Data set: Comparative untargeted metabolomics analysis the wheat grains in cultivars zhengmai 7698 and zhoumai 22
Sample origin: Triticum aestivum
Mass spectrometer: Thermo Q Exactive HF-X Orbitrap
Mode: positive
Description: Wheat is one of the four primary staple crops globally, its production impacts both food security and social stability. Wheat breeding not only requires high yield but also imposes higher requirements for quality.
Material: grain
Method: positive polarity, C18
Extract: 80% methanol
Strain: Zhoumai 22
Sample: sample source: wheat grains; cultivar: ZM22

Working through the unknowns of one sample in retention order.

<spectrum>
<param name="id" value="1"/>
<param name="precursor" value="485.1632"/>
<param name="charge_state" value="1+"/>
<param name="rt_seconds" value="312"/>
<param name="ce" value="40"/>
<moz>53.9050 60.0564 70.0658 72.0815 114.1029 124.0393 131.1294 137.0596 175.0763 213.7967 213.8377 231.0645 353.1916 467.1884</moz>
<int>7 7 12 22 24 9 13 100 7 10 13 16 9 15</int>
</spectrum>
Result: Candidate ion formulas, none certain: C18H25N6O10+, score 0.10. Small ions: 131.1294 C5H15N4+, 124.0393 C6H6NO2+, 114.1029 C5H12N3+, 72.0815 C4H10N+, 70.0658 C4H8N+. The spectrum may be mixed.

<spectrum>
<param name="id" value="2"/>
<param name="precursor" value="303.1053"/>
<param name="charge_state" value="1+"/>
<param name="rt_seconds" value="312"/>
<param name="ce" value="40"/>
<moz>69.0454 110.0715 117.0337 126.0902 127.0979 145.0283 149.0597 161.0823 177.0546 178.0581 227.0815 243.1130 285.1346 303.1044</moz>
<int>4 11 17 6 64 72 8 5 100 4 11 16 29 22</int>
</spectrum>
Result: Ion C11H20NaO8+, likely [M+Na]+ of C11H20O8; structure open. A better scan would help confirm this. Estimated probability 0.91. The spectrum may be mixed.
Annotated peaks: 117.0337 = C8H5O+; 145.0283 = C9H5O2+; 149.0597 = C9H9O2+; 161.0823 = C7H13O4+; 177.0546 = C10H9O3+; 303.1044 = precursor

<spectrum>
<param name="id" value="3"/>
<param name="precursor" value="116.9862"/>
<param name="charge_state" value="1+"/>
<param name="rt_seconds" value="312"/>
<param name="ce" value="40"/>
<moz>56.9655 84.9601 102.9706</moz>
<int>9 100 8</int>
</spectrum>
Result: Reads as inorganic or metal-containing ion. Estimated probability 0.80.

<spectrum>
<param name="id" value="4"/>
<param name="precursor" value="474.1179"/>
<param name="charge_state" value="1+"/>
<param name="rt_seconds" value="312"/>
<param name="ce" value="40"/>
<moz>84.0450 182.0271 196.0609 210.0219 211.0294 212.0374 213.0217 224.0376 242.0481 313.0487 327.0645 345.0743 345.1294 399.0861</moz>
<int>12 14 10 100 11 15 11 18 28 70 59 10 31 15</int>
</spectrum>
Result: Ion C18H24N3O10S+, likely [M+H]+ of C18H23N3O10S; structure open. Estimated probability 0.75.
Annotated peaks: 84.0450 = C4H6NO+; 182.0271 = C8H8NO2S+; 196.0609 = C9H10NO4+; 210.0219 = C9H8NO3S+; 213.0217 = C9H9O4S+; 313.0487 = C12H13N2O6S+; 327.0645 = C13H15N2O6S+; 345.1294 = C14H21N2O8+; 399.0861 = C16H19N2O8S+ loss of C2H5NO2

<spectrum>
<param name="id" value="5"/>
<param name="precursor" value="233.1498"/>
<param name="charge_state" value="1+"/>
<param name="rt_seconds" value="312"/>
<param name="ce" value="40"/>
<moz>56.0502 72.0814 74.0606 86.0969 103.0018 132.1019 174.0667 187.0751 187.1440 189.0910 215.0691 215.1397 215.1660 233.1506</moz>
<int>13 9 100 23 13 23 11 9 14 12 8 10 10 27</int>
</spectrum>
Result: Ion C10H21N2O4+, likely [M+H]+ of C10H20N2O4; structure open. Class: Carboxylic acids and derivatives. Estimated probability 0.94.
Annotated peaks: 56.0502 = C3H6N+; 72.0814 = C4H10N+; 74.0606 = C3H8NO+; 86.0969 = C5H12N+; 132.1019 = C6H14NO2+; 187.1440 = C9H19N2O2+ loss of CH2O2; 215.1397 = C10H19N2O3+ loss of H2O; 233.1506 = precursor
Possible structures for C10H20N2O4 [M+H]+ (probability): Threonylleucine, CC(C)CC(NC(=O)C(N)C(C)O)C(=O)O (30%); Thr-Ile, CCC(C)C(NC(=O)C(N)C(C)O)C(=O)O (10%); something else (60%)

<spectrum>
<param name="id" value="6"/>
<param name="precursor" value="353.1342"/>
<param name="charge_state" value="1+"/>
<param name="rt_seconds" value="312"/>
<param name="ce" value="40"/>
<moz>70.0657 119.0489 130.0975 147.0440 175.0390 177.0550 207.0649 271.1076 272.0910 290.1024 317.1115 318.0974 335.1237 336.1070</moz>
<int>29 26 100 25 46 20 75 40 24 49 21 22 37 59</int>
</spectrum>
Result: The ion is C16H21N2O7+. Another ion of the same compound would help confirm this. Estimated probability 0.97. The spectrum may be mixed.
Annotated peaks: 70.0657 = C4H8N+; 119.0489 = C8H7O+; 147.0440 = C9H7O2+; 175.0390 = C10H7O3+; 177.0550 = C10H9O3+; 207.0649 = C11H11O4+; 271.1076 = C15H15N2O3+ loss of CH6O4; 290.1024 = C15H16NO5+ loss of CH5NO2; 318.0974 = C16H16NO6+ loss of H2O + NH3; 335.1237 = C16H19N2O6+ loss of H2O

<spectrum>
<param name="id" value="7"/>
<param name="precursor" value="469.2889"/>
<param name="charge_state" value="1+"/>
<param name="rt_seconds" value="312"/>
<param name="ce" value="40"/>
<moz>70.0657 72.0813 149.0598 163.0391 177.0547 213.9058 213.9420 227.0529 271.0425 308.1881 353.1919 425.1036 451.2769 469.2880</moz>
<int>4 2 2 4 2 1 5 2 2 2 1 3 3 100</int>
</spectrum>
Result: Small ions: 72.0813 C4H10N+, 70.0657 C4H8N+.

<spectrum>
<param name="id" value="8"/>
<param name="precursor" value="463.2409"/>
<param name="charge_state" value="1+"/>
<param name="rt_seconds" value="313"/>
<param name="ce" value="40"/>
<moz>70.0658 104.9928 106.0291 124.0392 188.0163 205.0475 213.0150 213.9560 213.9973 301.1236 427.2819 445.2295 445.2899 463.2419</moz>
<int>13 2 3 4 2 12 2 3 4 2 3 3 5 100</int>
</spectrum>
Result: Small ions: 70.0658 C4H8N+. The spectrum may be mixed.

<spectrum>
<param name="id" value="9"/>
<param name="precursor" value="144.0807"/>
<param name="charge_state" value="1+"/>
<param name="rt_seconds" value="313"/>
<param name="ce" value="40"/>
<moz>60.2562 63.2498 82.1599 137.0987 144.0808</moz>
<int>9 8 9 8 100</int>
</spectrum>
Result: The ion is C10H10N+. Possibly formed in the source.

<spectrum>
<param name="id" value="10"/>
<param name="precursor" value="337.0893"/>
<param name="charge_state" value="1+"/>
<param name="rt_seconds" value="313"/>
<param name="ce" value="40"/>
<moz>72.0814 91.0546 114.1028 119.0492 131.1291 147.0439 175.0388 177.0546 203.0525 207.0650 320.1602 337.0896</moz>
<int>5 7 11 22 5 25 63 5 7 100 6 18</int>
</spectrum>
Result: Ion formula probably C14H18NaO8+. Estimated probability 0.63. The spectrum may be mixed.
Annotated peaks: 91.0546 = C7H7+; 119.0492 = C8H7O+; 147.0439 = C9H7O2+; 175.0388 = C10H7O3+; 177.0546 = C10H9O3+; 203.0525 = C6H12NaO6+; 207.0650 = C11H11O4+; 337.0896 = precursor

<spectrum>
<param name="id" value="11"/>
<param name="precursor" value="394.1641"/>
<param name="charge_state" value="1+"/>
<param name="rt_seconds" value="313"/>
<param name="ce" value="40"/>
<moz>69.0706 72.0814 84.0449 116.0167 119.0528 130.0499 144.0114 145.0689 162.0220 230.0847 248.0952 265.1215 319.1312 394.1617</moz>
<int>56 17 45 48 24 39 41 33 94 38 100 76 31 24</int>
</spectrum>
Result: Tentatively NC(CCC(=O)NC(CSCCCCCO)C(=O)NCC(=O)O)C(=O)O or a related isomer (C15H27N3O7S, [M+H]+). Class: Carboxylic acids and derivatives. Estimated probability 0.51.
Annotated peaks: 69.0706 = C5H9+; 72.0814 = C4H10N+; 84.0449 = C4H6NO+; 116.0167 = C4H6NOS+; 119.0528 = C5H11OS+; 130.0499 = C5H8NO3+; 144.0114 = C5H6NO2S+; 145.0689 = C7H13OS+; 162.0220 = C5H8NO3S+; 230.0847 = C10H16NO3S+; 248.0952 = C10H18NO4S+; 265.1215 = C10H21N2O4S+; 394.1617 = precursor
Possible structures for C15H27N3O7S [M+H]+ (probability): NC(CCC(=O)NC(CSCCCCCO)C(=O)NCC(=O)O)C(=O)O (11%); CCCC(O)CSCC(NC(=O)CCC(N)C(=O)O)C(=O)NCC(=O)O (6%); something else (83%)

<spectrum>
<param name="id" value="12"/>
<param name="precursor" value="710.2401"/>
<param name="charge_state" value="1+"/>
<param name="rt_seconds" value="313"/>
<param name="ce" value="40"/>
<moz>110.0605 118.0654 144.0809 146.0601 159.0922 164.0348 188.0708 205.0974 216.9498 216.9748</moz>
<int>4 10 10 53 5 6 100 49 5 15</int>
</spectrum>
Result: Small ions: 159.0922 C10H11N2+, 144.0809 C10H10N+, 118.0654 C8H8N+.

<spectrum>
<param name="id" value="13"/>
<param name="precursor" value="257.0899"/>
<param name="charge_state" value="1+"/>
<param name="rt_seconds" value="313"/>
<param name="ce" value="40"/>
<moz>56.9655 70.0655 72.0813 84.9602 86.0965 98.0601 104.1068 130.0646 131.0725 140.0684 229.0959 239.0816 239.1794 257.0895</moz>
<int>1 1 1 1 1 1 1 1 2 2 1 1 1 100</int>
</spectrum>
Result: The ion is C12H14N2NaO3+. Another ion of the same compound would help confirm this.

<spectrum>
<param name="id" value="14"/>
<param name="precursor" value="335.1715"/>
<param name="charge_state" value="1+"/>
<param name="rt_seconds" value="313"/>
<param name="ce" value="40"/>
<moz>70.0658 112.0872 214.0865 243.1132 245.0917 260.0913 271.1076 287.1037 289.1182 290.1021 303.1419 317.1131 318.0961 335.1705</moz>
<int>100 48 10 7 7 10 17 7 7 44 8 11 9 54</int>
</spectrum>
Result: Candidate ion formulas, none certain: C16H23N4O4+, score 0.46. Small ions: 112.0872 C5H10N3+, 70.0658 C4H8N+. The spectrum may be mixed.

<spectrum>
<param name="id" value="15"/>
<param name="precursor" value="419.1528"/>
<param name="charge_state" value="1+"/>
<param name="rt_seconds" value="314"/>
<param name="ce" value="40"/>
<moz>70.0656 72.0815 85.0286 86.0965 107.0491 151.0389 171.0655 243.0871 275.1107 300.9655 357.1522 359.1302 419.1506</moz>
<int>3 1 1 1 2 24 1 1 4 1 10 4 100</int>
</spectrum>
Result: Small ions: 107.0491 C7H7O+, 70.0656 C4H8N+.

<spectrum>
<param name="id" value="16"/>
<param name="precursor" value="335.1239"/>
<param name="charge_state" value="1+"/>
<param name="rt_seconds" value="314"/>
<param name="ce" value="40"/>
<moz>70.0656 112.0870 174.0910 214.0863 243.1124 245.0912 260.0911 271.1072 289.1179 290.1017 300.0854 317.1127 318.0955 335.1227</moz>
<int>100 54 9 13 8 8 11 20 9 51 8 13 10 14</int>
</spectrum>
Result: Ion formula probably C16H19N2O6+. The spectrum may be mixed.

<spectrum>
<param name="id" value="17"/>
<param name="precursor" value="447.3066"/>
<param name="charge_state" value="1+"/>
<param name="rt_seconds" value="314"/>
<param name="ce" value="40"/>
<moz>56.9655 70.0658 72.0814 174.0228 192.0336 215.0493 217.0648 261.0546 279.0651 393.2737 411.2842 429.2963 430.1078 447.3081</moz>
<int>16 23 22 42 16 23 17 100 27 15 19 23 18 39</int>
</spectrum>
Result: Mass differences fit H2O to 429.2963. Small ions: 72.0814 C4H10N+, 70.0658 C4H8N+.

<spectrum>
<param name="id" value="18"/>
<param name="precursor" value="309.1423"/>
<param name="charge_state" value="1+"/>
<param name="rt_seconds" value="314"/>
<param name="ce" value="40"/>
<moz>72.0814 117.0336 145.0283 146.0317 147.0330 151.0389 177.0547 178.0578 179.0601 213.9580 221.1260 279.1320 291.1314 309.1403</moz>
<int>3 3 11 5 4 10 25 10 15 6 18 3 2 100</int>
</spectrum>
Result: Mass differences fit CH2O to 279.1320. Small ions: 72.0814 C4H10N+.

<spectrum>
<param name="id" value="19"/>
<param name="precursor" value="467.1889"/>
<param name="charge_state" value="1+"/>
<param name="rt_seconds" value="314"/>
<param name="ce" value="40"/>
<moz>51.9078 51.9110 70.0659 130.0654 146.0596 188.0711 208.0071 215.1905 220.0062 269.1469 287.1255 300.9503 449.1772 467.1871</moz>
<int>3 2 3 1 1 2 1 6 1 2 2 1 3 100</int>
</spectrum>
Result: Mass differences fit C6H12O6 to 287.1255. Small ions: 130.0654 C9H8N+, 70.0659 C4H8N+.

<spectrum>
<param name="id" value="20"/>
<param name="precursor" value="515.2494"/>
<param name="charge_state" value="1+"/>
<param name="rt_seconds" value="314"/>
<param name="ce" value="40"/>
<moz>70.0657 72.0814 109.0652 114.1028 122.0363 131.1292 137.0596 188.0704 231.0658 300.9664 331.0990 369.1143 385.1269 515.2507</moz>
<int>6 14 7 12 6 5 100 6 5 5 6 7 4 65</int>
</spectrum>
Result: Small ions: 131.1292 C5H15N4+, 114.1028 C5H12N3+, 109.0652 C7H9O+, 72.0814 C4H10N+, 70.0657 C4H8N+. The spectrum may be mixed.

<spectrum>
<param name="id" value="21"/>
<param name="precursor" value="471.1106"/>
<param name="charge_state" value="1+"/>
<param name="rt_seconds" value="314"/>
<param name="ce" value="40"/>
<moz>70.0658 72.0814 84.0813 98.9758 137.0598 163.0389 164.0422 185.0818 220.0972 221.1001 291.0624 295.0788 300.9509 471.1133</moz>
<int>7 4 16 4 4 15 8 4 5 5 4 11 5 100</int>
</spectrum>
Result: Candidate ion formulas, none certain: C23H18F3N4O2S+, score 0.27. Mass differences fit C6H8O6 to 295.0788. Small ions: 84.0813 C5H10N+, 72.0814 C4H10N+, 70.0658 C4H8N+.

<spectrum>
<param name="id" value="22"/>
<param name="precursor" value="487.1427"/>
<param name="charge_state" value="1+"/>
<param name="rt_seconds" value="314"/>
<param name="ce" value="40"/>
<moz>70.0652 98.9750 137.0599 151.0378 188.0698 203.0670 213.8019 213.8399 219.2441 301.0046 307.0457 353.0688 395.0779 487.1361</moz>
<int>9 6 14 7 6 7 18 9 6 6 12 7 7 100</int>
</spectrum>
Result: Small ions: 70.0652 C4H8N+.

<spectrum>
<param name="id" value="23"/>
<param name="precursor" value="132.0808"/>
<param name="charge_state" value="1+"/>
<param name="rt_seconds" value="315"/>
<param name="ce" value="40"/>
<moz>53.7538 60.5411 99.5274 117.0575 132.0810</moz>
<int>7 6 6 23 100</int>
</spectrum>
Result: The ion is C9H10N+. A better scan would help confirm this. Estimated probability 0.98.
Annotated peaks: 117.0575 = C8H7N+•; 132.0810 = precursor

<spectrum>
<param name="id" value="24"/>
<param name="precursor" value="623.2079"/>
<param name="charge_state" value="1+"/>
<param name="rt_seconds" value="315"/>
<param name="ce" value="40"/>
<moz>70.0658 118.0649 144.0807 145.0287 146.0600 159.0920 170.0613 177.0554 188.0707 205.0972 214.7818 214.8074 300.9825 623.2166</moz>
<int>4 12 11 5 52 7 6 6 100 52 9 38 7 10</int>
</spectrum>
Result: Small ions: 159.0920 C10H11N2+, 144.0807 C10H10N+.

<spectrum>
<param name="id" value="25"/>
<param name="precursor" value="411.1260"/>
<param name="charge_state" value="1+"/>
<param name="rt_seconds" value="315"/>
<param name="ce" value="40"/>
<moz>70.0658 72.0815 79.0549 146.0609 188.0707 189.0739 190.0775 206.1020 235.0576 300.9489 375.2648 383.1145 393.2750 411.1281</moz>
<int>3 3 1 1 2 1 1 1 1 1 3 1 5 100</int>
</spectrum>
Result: Small ions: 79.0549 C6H7+, 72.0815 C4H10N+, 70.0658 C4H8N+.

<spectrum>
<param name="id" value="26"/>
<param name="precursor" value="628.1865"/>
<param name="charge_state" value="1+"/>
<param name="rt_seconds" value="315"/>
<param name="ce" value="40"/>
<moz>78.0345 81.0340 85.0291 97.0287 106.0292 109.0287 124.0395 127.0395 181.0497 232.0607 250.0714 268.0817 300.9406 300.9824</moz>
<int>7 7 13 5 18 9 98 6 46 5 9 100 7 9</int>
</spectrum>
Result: Ion C27H34NO16+, likely [M+H]+ of C27H33NO16; structure open. Estimated probability 0.86.
Annotated peaks: 78.0345 = C5H4N+; 81.0340 = C5H5O+; 85.0291 = C4H5O2+; 97.0287 = C5H5O2+; 106.0292 = C6H4NO+; 109.0287 = C6H5O2+; 124.0395 = C6H6NO2+; 127.0395 = C6H7O3+; 181.0497 = C9H9O4+; 232.0607 = C12H10NO4+; 250.0714 = C12H12NO5+; 268.0817 = C12H14NO6+

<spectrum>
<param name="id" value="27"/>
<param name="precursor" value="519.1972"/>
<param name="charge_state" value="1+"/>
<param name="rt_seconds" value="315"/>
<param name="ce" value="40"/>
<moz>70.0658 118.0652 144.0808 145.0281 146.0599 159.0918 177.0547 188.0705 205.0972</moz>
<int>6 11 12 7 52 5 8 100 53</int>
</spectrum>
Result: Small ions: 159.0918 C10H11N2+, 144.0808 C10H10N+, 118.0652 C8H8N+, 70.0658 C4H8N+.

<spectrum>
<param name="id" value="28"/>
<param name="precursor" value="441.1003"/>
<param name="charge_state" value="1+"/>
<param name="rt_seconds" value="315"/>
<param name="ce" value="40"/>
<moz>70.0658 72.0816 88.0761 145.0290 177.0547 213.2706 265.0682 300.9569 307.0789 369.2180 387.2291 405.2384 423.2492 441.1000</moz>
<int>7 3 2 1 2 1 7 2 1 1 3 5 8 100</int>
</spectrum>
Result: Mass differences fit C6H8O6 to 265.0682. Small ions: 88.0761 C4H10NO+, 72.0816 C4H10N+, 70.0658 C4H8N+.

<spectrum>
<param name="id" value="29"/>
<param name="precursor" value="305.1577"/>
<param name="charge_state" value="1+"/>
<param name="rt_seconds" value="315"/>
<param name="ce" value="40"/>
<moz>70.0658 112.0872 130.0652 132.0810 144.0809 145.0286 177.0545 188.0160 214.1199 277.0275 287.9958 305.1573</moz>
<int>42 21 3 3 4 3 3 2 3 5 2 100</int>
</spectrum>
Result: Small ions: 132.0810 C9H10N+, 112.0872 C5H10N3+, 70.0658 C4H8N+.
